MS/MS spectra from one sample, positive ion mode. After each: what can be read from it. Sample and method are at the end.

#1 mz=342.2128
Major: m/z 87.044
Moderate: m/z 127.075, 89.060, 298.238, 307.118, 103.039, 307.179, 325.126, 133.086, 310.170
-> Ion C14H32NO8+, likely [M+NH4]+ of C14H28O8; structure open. This scan alone may not settle the call. Confidence 0.92. Observed at 4.0 min.
Fragment ions: 127.075 C7H11O2+; 103.039 C4H7O3+; 89.060 C4H9O2+; 87.044 C4H7O2+
Possible structures for C14H28O8 [M+NH4]+ (probability): formylmethyl hexaethylene glycol, O=CCOCCOCCOCCOCCOCCOCCO: 31%; O=C(O)CCCOCCOCCOCCOCCOCCO (in silico): 5%; other: 64%

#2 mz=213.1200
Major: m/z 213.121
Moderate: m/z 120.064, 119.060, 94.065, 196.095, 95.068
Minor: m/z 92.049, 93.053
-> Not annotated. Observed at 4.1 min.

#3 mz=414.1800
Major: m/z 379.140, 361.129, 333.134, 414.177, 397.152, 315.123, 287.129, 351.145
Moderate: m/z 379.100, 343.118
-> Likely metal adduct ion. Confidence 0.75. Observed at 4.1 min.

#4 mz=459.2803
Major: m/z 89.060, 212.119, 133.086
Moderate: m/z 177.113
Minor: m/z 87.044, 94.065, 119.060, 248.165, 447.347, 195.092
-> Likely decaethylene glycol, OCCOCCOCCOCCOCCOCCOCCOCCOCCOCCO (C20H42O11, [M+H]+). Confidence 0.74. Observed at 4.1 min.
Fragment ions: 177.113 C8H17O4+ (*CCOCCOCCOCCO); 89.060 C4H9O2+ (*CCOCCO); 87.044 C4H7O2+
Possible structures for C20H42O11 [M+H]+ (probability): decaethylene glycol, OCCOCCOCCOCCOCCOCCOCCOCCOCCOCCO: 74%; other: 26%

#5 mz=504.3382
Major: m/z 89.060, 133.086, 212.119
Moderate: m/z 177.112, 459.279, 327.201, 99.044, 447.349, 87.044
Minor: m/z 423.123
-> Ion formula probably C22H50NO11+. Confidence 0.58. Observed at 4.1 min.
Fragment ions: 327.201 C14H31O8+; 177.112 C8H17O4+; 99.044 C5H7O2+; 89.060 C4H9O2+; 87.044 C4H7O2+
Possible structures for C22H46O11 [M+NH4]+ (probability): CCOCCOCCOCCOCCOCCOCCOCCOCCOCCOCCO: 24%; other: 76%

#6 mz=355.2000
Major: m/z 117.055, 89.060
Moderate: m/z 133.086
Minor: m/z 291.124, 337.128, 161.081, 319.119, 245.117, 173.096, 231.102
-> Small ions: 161.081 C7H13O4+, 117.055 C5H9O3+, 89.060 C4H9O2+. Often a marker: 89.060 (polyethylene glycol unit); isomers are possible. Observed at 4.1 min.

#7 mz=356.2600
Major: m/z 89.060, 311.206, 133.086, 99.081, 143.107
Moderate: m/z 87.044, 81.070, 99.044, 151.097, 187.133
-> Small ions: 151.097 C6H15O4+, 143.107 C8H15O2+, 99.081 C6H11O+, 99.044 C5H7O2+, 89.060 C4H9O2+, 87.044 C4H7O2+, 81.070 C6H9+. Often a marker: 89.060 (polyethylene glycol unit); isomers are possible. Observed at 4.1 min.

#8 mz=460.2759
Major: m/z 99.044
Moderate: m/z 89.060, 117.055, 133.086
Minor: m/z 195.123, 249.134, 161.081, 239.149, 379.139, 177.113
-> Ion C19H42NO11+, likely [M+NH4]+ of C19H38O11; structure open. Confidence 0.87. Observed at 4.1 min.
Fragment ions: 249.134 C11H21O6+; 239.149 C10H23O6+; 195.123 C8H19O5+; 161.081 C7H13O4+; 117.055 C5H9O3+; 99.044 C5H7O2+; 89.060 C4H9O2+
Possible structures for C19H38O11 [M+NH4]+ (probability): O=C(O)CCOCCOCCOCCOCCOCCOCCOCCOCCO: 30%; O=C(CCOCCOCCOCCOCCOCCOCCOCCO)OCCO (in silico): 8%; other: 62%

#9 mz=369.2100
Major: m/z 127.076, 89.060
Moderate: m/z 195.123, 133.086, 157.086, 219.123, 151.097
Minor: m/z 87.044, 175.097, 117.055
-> Candidate ion formulas, none certain: C20H33O4S+, score 0.26. Small ions: 157.086 C8H13O3+, 151.097 C6H15O4+, 127.076 C7H11O2+, 117.055 C5H9O3+, 89.060 C4H9O2+, 87.044 C4H7O2+. Often a marker: 89.060 (polyethylene glycol unit); isomers are possible. Observed at 4.2 min.

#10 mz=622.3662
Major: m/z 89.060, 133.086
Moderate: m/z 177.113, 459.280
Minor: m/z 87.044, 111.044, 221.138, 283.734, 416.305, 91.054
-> Ion C26H56NO15+, likely [M+NH4]+ of C26H52O15; structure open. Class: Organooxygen compounds. Confidence 0.72. Observed at 4.2 min.
Fragment ions: 459.280 C20H43O11+; 177.113 C8H17O4+; 89.060 C4H9O2+; 87.044 C4H7O2+
Possible structures for C26H52O15 [M+NH4]+ (probability): CC1OC(OCCOCCOCCOCCOCCOCCOCCOCCOCCOCCO)C(O)C(O)C1O (in silico): 10%; OCCOCCOCCOCCOCCOCCOCCOCCOCCOCCOC1CC(O)C(O)C(CO)O1 (in silico): 3%; other: 87%

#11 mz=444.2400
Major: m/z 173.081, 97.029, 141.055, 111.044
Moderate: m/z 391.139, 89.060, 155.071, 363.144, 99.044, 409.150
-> Candidate ion formulas, none certain: C25H34NO6+, score 0.10. Small ions: 173.081 C8H13O4+, 155.071 C8H11O3+, 141.055 C7H9O3+, 111.044 C6H7O2+, 99.044 C5H7O2+, 97.029 C5H5O2+, 89.060 C4H9O2+. Often a marker: 89.060 (polyethylene glycol unit); isomers are possible. Observed at 4.2 min.

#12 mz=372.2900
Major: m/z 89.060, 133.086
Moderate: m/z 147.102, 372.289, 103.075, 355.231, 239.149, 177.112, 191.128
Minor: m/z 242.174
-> Small ions: 147.102 C7H15O3+, 103.075 C5H11O2+, 89.060 C4H9O2+. Often a marker: 89.060 (polyethylene glycol unit); isomers are possible. Observed at 4.2 min.

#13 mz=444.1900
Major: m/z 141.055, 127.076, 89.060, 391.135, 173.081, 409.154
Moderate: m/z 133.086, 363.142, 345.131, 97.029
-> Candidate ion formulas, none certain: C19H31N3O7P+, score 0.57; C20H31ClN3O6+, score 0.08. Top candidate: [M+H]+ of C19H30N3O7P. If C19H31N3O7P+: peaks explained: 409.154 C19H26N2O6P+, 173.081 C8H13O4+, 141.055 C7H9O3+, 127.076 C7H11O2+, 97.029 C5H5O2+, 89.060 C4H9O2+. Observed at 4.2 min.

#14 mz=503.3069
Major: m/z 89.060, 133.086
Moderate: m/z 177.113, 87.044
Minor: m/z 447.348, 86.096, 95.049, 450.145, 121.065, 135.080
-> Likely undecaethylene glycol, OCCOCCOCCOCCOCCOCCOCCOCCOCCOCCOCCO (C22H46O12, [M+H]+). Confidence 0.82. Observed at 4.3 min.
Fragment ions: 177.113 C8H17O4+ (*CCOCCOCCOCCO); 95.049 C6H7O+; 89.060 C4H9O2+ (*CCOCCO); 87.044 C4H7O2+
Possible structures for C22H46O12 [M+H]+ (probability): undecaethylene glycol, OCCOCCOCCOCCOCCOCCOCCOCCOCCOCCOCCO: 82%; other: 18%

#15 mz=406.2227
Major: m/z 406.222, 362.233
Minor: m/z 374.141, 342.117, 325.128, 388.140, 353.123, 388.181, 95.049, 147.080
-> Ion formula probably C22H32NO6+. This scan alone may not settle the call. Confidence 0.70. Observed at 4.3 min.
Fragment ions: 406.222 C22H32NO6+ (precursor); 362.233 C21H32NO4+; 95.049 C6H7O+

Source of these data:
Source given for the study: environmental samples
Mass spectrometer: Q Exactive
Setting: coral reef, Moorea
Extract: solid-phase extraction (PPL)
Material: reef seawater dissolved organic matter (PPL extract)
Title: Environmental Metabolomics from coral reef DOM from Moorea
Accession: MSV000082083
